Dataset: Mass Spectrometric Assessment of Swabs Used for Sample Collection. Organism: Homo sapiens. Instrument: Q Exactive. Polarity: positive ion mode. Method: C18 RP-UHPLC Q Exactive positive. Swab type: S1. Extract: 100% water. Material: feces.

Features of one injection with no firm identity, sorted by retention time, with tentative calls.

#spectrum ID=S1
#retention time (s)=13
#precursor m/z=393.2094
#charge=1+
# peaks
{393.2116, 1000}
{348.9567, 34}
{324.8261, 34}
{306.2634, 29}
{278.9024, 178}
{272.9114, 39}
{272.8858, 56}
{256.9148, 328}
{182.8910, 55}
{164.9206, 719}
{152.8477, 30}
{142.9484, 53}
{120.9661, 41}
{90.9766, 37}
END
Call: Best ion formula, uncertain: C16H34NaO9+. This ion alone may not settle the call. Much of the strong signal is not assigned to this ion.

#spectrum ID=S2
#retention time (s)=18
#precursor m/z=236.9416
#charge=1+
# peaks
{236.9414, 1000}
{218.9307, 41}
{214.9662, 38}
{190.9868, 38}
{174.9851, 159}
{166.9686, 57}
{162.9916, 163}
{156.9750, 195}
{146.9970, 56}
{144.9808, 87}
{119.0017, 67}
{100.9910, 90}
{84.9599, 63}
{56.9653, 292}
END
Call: Losses from the precursor: H2O to 218.9307, HPO3 to 156.9750. No formula scored well. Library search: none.

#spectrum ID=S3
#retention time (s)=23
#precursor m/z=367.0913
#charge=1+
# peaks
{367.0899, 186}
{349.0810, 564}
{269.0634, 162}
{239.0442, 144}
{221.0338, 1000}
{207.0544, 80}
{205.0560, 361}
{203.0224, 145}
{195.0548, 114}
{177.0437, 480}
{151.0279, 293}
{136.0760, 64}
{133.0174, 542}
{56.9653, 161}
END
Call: Losses from the precursor: H2O to 349.0810, C6H10O4 to 221.0338. Low-mass fragments fit 136.0760 C8H10NO+. Candidate ion formulas, none certain: C11H19N4O8S+ (83% of fragment height). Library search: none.

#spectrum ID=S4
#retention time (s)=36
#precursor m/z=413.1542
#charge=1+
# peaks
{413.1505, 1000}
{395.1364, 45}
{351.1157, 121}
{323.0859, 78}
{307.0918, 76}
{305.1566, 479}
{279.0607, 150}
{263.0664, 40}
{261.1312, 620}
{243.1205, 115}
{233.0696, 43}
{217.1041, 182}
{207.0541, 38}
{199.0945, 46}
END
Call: No formula scored well. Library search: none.

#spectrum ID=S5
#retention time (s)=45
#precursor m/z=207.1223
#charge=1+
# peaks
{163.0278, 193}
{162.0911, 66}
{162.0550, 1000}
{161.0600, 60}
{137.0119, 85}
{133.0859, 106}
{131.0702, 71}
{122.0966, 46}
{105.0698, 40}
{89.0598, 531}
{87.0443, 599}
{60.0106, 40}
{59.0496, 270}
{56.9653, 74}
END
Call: The ion is C9H19O5+.
Assigned peaks: 59.0496 = C3H7O+ | 87.0443 = C4H7O2+ | 89.0598 = C4H9O2+ | 105.0698 = C8H9+ | 131.0702 = C6H11O3+

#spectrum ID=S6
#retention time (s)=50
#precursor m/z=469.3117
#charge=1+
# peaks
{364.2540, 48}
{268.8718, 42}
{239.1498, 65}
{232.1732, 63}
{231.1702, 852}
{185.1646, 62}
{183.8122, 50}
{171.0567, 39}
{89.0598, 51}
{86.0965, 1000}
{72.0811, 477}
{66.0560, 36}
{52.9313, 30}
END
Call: Low-mass fragments fit 89.0598 C4H9O2+, 86.0965 C5H12N+, 72.0811 C4H10N+. Candidate ion formulas, none certain: C21H45N2O9+ (70% of fragment height). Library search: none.

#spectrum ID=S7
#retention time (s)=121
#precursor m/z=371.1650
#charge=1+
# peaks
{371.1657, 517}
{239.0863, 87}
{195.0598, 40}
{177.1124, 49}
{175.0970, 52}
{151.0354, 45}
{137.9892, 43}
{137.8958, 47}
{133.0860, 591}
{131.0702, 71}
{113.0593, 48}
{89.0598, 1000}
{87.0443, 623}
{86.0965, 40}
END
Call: Low-mass fragments fit 131.0702 C6H11O3+, 89.0598 C4H9O2+, 87.0443 C4H7O2+. No formula scored well. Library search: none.

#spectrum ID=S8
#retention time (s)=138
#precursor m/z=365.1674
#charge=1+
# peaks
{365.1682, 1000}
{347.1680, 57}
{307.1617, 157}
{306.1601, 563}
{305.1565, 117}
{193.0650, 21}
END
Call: Best ion formula, uncertain: C16H26N2NaO6+. This ion alone may not settle the call.
